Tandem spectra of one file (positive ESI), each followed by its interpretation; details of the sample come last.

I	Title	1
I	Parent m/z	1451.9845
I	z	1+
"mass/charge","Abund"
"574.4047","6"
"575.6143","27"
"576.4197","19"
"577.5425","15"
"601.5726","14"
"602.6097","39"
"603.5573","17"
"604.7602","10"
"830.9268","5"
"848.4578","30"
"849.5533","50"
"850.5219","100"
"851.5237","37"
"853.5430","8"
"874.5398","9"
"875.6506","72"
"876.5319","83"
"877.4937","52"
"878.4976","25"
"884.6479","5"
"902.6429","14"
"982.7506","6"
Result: Tentative composition C81H145O17P2+. Another ion of the same compound would help confirm this. Some main peaks are unassigned, so the spectrum may be mixed. RT = 65.9 min

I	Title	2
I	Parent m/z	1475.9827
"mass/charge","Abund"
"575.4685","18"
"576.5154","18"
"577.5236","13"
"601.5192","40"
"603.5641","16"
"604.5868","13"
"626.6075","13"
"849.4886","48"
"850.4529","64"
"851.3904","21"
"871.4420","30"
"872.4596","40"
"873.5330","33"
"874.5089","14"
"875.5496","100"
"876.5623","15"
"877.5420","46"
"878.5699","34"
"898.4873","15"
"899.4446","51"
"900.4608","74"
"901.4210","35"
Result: Tentative composition C81H146NaO17P2+. A better scan would help confirm this. Some main peaks are unassigned, so the spectrum may be mixed. RT = 66.1 min

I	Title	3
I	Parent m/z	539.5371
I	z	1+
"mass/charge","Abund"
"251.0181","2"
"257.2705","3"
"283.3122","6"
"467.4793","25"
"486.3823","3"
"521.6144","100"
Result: Tentative composition C35H71O3+. Another ion of the same compound would help confirm this. Some main peaks are unassigned, so the spectrum may be mixed. RT = 66.7 min

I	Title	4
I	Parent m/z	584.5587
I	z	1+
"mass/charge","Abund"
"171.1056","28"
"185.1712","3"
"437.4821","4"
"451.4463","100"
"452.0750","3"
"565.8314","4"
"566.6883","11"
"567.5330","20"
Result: Tentative composition C36H74NO4+. Some main peaks are unassigned, so the spectrum may be mixed. RT = 67.1 min

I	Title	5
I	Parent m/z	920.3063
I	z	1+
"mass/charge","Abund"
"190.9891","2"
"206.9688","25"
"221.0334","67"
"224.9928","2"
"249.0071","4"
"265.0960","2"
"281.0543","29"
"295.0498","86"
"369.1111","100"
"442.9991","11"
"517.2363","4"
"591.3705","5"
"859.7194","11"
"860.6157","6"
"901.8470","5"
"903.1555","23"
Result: Reads as siloxane background ion. A better scan would help confirm this. RT = 67.6 min

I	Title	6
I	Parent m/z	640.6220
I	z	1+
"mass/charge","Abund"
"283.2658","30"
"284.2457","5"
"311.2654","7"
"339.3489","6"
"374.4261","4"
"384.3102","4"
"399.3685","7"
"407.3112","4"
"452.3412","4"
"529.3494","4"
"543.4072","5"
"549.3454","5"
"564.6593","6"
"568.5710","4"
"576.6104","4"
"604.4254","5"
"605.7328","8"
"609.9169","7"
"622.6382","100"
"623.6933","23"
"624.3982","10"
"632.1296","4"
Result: Tentative composition C40H82NO4+. A better scan would help confirm this. RT = 68.2 min

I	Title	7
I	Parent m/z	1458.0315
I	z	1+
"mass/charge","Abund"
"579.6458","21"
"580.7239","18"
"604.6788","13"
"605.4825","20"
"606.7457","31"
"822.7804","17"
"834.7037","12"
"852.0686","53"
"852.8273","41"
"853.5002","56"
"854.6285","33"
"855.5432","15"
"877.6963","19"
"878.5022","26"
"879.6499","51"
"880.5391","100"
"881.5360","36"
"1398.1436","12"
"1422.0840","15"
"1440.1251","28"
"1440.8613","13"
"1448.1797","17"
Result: Tentative composition C81H151O17P2+. Another ion of the same compound would help confirm this. Some main peaks are unassigned, so the spectrum may be mixed. RT = 68.5 min

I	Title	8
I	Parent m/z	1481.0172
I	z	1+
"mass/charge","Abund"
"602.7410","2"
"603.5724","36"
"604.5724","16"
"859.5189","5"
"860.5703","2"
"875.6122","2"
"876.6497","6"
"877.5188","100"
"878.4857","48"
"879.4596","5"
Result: Tentative composition C81H150NaO17P2+. The selected precursor is its M+1 isotope peak. RT = 68.6 min

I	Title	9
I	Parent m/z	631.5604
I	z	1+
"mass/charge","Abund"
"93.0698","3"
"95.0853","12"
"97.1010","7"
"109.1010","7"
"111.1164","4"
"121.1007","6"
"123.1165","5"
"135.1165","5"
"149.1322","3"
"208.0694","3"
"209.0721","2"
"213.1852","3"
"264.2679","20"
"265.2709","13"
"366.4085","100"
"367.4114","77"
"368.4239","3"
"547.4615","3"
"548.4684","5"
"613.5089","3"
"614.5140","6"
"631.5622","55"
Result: Tentative composition C39H76NaO4+. Another ion of the same compound would help confirm this. RT = 69.0 min

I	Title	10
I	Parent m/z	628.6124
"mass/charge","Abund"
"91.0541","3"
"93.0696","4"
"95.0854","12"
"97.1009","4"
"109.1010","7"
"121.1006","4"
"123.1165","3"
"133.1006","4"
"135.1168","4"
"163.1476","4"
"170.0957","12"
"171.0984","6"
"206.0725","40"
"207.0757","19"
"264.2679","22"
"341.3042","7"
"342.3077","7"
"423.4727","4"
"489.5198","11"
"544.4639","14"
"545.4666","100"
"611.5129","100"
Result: Small ions: 170.0957 C12H12N+, 109.1010 C8H13+, 95.0854 C7H11+. No confident formula. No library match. RT = 69.0 min

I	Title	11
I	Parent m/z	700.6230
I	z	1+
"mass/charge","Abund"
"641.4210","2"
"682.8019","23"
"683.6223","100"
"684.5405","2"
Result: Tentative formulas, best first: C45H82NO4+ (score 0.13, explains 51%). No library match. RT = 69.7 min

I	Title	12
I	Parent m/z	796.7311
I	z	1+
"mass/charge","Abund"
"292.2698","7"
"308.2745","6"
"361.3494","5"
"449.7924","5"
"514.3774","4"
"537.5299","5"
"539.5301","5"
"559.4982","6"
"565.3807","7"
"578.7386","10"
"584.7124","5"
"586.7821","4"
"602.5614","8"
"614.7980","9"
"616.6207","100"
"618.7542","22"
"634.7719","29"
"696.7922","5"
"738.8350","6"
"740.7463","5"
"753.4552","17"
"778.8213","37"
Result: Tentative composition C49H98NO6+. A better scan would help confirm this. RT = 70.4 min

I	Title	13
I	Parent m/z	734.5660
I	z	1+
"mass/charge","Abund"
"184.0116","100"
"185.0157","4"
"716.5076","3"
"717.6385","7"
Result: Composition C40H81NO8P+; not identified further. A better scan would help confirm this. RT = 70.5 min

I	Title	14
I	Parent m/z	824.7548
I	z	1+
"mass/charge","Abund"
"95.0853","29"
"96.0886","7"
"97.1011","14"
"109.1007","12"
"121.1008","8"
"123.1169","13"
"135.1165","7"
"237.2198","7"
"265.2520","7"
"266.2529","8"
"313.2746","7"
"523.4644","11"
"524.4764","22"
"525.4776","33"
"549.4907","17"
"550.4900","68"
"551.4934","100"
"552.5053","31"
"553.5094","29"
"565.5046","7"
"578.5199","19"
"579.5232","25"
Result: Small ions: 135.1165 C10H15+, 123.1169 C9H15+, 121.1008 C9H13+, 109.1007 C8H13+, 97.1011 C7H13+, 95.0853 C7H11+. No confident formula. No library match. RT = 70.7 min

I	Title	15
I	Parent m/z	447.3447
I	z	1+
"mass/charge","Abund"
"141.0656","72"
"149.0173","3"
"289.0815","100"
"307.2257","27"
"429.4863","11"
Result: Tentative composition C28H47O4+. Some main peaks are unassigned, so the spectrum may be mixed. RT = 71.3 min

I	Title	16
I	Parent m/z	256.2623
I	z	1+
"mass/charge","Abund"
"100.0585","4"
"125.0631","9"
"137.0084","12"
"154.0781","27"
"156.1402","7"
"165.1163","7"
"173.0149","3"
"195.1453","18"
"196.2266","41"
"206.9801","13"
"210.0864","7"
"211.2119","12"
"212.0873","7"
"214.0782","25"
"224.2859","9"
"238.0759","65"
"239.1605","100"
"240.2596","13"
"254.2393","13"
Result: Tentative composition C16H34NO+. RT = 71.9 min

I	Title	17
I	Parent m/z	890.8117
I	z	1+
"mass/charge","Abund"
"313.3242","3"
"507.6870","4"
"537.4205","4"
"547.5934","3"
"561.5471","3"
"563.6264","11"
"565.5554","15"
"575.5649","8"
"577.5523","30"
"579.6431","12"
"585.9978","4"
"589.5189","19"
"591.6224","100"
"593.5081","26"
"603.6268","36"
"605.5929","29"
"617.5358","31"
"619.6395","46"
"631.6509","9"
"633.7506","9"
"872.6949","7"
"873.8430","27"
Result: Tentative composition C56H108NO6+. RT = 72.0 min

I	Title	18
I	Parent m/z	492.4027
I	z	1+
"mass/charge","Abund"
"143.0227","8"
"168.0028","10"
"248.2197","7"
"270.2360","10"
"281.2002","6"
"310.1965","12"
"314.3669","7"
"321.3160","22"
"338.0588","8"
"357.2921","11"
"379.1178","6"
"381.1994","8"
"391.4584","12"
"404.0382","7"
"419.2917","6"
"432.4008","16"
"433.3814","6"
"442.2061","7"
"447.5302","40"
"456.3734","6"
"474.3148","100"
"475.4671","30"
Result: Tentative composition C30H54NO4+. A better scan would help confirm this. RT = 72.4 min

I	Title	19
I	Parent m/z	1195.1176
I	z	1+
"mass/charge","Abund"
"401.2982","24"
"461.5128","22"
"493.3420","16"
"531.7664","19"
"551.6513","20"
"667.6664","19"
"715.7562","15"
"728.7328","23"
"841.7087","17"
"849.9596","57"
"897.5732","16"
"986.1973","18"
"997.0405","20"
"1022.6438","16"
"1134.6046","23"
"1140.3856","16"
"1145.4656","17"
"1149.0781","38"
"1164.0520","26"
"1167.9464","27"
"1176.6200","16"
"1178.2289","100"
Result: Neutral losses: C2H6O to 1149.0781. No confident formula. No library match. RT = 74.4 min

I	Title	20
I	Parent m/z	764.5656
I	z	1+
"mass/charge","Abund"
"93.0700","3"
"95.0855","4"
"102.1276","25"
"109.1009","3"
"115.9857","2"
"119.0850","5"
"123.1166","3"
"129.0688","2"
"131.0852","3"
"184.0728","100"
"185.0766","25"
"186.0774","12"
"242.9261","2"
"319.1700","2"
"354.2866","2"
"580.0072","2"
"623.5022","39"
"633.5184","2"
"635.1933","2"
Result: Small ions: 119.0850 C9H11+, 102.1276 C6H16N+. No confident formula. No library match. RT = 75.3 min

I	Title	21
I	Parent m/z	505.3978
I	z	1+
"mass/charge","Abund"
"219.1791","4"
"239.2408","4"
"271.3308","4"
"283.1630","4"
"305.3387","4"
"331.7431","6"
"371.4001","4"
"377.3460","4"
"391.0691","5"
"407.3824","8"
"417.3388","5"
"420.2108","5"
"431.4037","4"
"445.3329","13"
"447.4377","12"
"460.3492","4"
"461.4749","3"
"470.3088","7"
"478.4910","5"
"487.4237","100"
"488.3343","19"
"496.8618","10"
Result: Tentative composition C30H53N2O4+. A better scan would help confirm this. Some main peaks are unassigned, so the spectrum may be mixed. RT = 77.8 min

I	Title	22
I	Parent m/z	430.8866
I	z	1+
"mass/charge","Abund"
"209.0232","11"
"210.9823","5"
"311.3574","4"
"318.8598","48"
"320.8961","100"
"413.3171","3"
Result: Reads as inorganic or metal-containing ion. RT = 78.6 min

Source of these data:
Species: Mus musculus
Mass spectrometer: LTQ Orbitrap Velos
Preparation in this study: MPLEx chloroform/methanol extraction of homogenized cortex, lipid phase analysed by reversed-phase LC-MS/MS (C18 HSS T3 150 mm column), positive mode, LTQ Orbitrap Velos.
Time: 4 days
Strain: C57BL/6J
Method: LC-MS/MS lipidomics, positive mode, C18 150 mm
Treatment: West Nile virus E218A mutant
Extract: MPLEx chloroform/methanol, lipid phase
Material: brain cortex
Study: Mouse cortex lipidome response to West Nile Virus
